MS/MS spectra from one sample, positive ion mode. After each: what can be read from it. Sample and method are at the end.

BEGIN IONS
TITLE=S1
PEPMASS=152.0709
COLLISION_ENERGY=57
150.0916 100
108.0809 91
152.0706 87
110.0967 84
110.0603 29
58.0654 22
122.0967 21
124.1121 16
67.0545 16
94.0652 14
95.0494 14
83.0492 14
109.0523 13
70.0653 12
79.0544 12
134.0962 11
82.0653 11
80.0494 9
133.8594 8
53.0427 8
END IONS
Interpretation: C8H10NO2+; most likely C8H9NO2 as [M+H]+. No structure assigned. The spectrum may be mixed. It comes off at 69 s.

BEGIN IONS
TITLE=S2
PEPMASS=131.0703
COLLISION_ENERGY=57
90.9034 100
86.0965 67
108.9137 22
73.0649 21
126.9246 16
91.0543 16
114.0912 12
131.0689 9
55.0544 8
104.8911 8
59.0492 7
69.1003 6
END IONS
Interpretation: Fragments with one fitting formula: 73.0649 C4H9O+, 59.0492 C3H7O+, 55.0544 C4H7+. No confident formula. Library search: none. The spectrum may be mixed. It comes off at 67 s.

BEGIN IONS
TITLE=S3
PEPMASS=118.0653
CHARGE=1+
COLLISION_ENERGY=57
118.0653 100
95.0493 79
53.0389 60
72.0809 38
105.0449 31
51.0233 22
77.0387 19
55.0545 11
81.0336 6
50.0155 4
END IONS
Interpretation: Ion formula C8H8N+; adduct and structure open. It comes off at 68 s.

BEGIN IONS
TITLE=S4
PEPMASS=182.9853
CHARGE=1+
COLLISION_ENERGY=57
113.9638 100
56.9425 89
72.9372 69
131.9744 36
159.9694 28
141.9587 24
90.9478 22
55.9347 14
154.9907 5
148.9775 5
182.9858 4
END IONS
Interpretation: Likely inorganic or metal-containing ion. It comes off at 70 s.

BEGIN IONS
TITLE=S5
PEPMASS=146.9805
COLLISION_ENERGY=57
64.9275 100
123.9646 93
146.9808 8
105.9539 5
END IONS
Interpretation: Likely inorganic or metal-containing ion. It comes off at 70 s.

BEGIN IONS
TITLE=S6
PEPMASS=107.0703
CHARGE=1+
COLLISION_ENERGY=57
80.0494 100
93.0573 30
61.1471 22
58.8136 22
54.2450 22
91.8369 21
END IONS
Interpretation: Ion formula probably C4H11O3+. This scan alone may not settle the call. Some main peaks are unassigned, so the spectrum may be mixed. It comes off at 70 s.

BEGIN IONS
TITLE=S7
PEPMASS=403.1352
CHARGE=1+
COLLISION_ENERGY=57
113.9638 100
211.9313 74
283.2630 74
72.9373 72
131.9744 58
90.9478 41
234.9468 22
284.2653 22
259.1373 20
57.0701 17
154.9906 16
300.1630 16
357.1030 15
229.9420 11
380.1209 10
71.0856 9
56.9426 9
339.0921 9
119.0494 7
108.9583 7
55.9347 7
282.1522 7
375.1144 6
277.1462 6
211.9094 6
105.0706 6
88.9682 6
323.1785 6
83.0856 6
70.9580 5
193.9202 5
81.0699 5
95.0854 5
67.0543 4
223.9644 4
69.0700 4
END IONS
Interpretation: Fragments with one fitting formula: 83.0856 C6H11+, 71.0856 C5H11+, 57.0701 C4H9+. No confident formula. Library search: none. It comes off at 69 s.

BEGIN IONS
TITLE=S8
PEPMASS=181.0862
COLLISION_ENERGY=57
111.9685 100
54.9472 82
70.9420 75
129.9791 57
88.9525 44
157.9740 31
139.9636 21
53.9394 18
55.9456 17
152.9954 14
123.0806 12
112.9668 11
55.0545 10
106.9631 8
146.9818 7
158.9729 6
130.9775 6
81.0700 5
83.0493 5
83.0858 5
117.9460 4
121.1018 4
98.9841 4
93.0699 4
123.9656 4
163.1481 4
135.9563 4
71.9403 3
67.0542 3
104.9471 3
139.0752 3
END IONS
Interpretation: Ion formula probably C10H13O3+. The call may need more than this one scan. Some main peaks are unassigned, so the spectrum may be mixed. The spectrum may be mixed. It comes off at 67 s.

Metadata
Source given for the study: Eggerthella lenta
Acquired on: Thermo Q Exactive HF hybrid Orbitrap
Sample metadata: time: 44; strain: 2243; material: Bacterial culture supernatant
Project: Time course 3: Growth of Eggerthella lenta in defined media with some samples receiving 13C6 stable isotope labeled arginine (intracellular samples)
